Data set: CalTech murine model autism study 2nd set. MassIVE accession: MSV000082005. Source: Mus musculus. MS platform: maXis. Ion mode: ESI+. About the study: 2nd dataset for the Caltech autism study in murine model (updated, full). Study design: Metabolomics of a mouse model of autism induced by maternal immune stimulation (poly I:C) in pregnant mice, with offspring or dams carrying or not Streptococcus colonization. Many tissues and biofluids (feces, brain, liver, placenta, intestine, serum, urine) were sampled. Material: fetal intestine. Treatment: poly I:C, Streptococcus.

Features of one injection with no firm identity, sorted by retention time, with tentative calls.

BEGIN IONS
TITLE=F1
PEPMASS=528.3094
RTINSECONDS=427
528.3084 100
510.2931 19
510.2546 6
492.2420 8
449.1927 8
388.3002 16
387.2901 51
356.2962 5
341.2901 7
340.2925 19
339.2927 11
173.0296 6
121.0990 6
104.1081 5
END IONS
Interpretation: Tentative composition C27H47NO7P+.

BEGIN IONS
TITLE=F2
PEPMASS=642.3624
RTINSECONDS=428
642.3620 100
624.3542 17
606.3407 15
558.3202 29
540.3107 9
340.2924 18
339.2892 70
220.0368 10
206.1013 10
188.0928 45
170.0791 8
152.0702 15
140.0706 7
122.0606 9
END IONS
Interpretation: Precursor loses 2 H2O to 606.3407. Fragments with one fitting formula: 152.0702 C8H10NO2+, 140.0706 C7H10NO2+, 122.0606 C7H8NO+.

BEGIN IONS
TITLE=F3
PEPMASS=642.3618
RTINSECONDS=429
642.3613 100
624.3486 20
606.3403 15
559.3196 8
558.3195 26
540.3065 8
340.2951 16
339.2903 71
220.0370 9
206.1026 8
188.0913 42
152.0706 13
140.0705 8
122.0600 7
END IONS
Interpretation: Precursor loses 2 H2O to 606.3403. Fragments with one fitting formula: 152.0706 C8H10NO2+, 140.0705 C7H10NO2+, 122.0600 C7H8NO+.

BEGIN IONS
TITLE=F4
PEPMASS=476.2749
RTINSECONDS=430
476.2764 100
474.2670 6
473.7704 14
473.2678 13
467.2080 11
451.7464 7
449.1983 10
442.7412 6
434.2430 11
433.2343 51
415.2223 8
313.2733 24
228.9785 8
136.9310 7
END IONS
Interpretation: Ion formula C21H44NNaO7P+; adduct and structure open.

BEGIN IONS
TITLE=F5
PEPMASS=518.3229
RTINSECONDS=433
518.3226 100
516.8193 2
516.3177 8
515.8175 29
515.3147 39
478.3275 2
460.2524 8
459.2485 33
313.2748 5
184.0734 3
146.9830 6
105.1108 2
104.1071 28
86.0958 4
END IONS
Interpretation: Ion formula C24H50NNaO7P+; adduct and structure open. A better scan would help confirm this.

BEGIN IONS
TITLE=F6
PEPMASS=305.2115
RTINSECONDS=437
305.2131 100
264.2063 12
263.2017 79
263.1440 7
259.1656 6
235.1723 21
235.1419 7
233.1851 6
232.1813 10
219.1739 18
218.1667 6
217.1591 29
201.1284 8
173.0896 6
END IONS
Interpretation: Precursor loses C2H2O to 263.2017.

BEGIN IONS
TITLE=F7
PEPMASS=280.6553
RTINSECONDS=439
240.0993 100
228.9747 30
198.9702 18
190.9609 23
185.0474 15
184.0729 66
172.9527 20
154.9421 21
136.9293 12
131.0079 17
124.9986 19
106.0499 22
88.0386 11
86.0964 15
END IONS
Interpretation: Reads as inorganic or metal-containing ion. A better scan would help confirm this.

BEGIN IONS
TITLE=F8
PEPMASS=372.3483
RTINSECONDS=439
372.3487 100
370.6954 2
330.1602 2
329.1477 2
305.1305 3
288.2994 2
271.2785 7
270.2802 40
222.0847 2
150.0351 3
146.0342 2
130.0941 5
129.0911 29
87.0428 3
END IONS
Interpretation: Tentative composition C22H46NO3+. A better scan would help confirm this.

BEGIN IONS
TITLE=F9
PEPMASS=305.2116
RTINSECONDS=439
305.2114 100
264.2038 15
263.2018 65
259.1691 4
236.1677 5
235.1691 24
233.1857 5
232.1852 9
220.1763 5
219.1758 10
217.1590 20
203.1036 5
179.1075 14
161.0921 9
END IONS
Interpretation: Tentative composition C19H29O3+. A better scan would help confirm this.

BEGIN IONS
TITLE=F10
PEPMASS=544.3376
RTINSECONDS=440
544.3370 100 C26H52NNaO7P+ precursor
541.8340 9
541.3303 15
522.3524 8
486.2703 6
485.2655 27 C23H43NaO7P+ loss of C3H9N
475.2100 17
340.2892 5
339.2888 28 C21H39O3+
185.0772 6
184.0741 58
146.9816 36 C2H5NaO4P+
104.1054 9
86.0950 11
END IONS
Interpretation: Ion formula C26H52NNaO7P+; adduct and structure open. A better scan would help confirm this.

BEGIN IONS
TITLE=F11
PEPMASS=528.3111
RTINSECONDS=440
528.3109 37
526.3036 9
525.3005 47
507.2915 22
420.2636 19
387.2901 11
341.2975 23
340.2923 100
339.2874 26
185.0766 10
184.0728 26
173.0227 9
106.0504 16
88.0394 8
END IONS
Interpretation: Tentative composition C27H47NO7P+.

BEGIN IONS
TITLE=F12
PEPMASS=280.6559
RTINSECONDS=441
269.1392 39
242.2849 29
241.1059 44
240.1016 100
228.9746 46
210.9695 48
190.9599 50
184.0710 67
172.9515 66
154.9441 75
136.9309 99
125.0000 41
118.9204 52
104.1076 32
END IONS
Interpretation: Reads as inorganic or metal-containing ion. A better scan would help confirm this.

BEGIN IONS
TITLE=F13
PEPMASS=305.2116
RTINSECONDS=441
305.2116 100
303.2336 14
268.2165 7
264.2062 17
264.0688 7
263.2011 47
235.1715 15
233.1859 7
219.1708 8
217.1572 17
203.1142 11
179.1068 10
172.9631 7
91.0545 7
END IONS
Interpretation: Tentative composition C19H29O3+.

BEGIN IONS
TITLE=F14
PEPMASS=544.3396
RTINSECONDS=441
544.3375 100 C26H52NNaO7P+ precursor
541.8280 7
541.3288 9
522.3516 7
486.2715 6
485.2627 22 C23H43NaO7P+ loss of C3H9N
476.2179 6
475.2101 17
340.2933 9
339.2874 36 C19H40NaO3+
184.0740 69
146.9811 26 C2H5NaO4P+
104.1054 12
86.0964 9 C5H12N+
END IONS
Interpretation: Ion formula C26H52NNaO7P+; adduct and structure open. A better scan would help confirm this.

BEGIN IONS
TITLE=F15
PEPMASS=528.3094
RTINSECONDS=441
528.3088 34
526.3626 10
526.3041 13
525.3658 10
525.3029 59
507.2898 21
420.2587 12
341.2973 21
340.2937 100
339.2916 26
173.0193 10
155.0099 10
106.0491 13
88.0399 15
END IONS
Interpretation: Tentative composition C27H47NO7P+.

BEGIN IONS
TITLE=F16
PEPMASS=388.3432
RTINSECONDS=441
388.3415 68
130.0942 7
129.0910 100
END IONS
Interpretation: Candidate ion formulas, none certain: C22H46NO4+ (39% of fragment height). Fragments with one fitting formula: 129.0910 C7H13O2+.

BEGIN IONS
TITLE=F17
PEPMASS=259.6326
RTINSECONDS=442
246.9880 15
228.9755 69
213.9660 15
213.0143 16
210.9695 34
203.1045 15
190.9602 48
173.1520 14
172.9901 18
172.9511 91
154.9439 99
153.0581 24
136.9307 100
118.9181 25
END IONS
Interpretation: Reads as inorganic or metal-containing ion.

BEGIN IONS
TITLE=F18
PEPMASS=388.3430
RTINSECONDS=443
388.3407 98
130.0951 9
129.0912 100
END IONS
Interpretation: Candidate ion formulas, none certain: C22H46NO4+ (36% of fragment height). Fragments with one fitting formula: 129.0912 C7H13O2+.

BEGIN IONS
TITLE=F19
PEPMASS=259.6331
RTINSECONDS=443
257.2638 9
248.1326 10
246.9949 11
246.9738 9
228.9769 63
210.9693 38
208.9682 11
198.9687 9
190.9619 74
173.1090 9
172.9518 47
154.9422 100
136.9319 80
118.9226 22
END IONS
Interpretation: Reads as inorganic or metal-containing ion.

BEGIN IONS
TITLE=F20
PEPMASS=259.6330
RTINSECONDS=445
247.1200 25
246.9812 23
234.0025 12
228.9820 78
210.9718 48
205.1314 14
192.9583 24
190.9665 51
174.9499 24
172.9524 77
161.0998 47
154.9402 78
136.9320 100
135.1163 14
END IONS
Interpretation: Reads as inorganic or metal-containing ion.

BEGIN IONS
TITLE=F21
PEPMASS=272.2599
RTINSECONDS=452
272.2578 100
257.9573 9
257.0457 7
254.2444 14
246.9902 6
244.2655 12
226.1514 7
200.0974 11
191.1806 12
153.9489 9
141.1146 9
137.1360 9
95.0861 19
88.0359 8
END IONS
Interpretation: Tentative composition C16H34NO2+. A better scan would help confirm this.

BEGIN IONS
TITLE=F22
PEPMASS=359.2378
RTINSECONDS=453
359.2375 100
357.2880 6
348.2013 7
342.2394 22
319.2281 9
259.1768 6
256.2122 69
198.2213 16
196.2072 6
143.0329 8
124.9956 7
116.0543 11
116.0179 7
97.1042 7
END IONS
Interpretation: Not annotated.

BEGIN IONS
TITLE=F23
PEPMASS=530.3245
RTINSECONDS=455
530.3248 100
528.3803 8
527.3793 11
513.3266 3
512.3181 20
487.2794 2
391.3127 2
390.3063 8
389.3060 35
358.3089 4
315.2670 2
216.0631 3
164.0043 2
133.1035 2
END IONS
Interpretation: Ion formula C27H49NO7P+; adduct and structure open. A better scan would help confirm this.

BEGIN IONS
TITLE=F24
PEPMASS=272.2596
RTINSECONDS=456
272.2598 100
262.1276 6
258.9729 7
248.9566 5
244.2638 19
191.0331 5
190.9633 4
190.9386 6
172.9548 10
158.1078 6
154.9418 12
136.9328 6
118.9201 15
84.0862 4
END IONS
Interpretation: Tentative composition C16H34NO2+. A better scan would help confirm this.

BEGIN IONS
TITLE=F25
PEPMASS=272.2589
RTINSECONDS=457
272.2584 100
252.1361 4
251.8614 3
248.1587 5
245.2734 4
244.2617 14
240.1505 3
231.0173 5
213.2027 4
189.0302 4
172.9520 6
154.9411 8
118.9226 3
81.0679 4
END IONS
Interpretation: Tentative composition C16H34NO2+.

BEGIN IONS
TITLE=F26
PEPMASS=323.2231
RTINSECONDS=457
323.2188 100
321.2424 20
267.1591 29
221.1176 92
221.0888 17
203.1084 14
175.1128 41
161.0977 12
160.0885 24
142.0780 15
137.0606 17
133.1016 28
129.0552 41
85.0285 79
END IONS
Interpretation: Precursor loses C4H8 to 267.1591. Fragments with one fitting formula: 133.1016 C10H13+, 85.0285 C4H5O2+.

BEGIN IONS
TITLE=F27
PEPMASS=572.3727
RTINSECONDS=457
572.3718 100 C30H55NO7P+ precursor
554.3535 4
185.0748 3
184.0739 59 C5H15NO4P+
184.0355 3
124.9986 7
104.1085 16
86.0966 5 C5H12N+
END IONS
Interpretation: A weak lead: LPC 22:4, C30H54NO7P, [M+H]+. A better scan would help confirm this.

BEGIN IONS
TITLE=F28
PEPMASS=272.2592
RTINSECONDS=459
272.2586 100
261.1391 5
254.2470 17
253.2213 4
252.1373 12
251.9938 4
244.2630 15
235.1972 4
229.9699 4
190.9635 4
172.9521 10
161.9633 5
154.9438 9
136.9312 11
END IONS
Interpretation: Ion formula C16H34NO2+; adduct and structure open.

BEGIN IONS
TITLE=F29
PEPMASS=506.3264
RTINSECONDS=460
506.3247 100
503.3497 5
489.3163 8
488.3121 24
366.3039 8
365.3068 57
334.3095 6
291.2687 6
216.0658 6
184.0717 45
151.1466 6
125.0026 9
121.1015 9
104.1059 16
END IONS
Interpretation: Ion formula C25H49NO7P+; adduct and structure open.
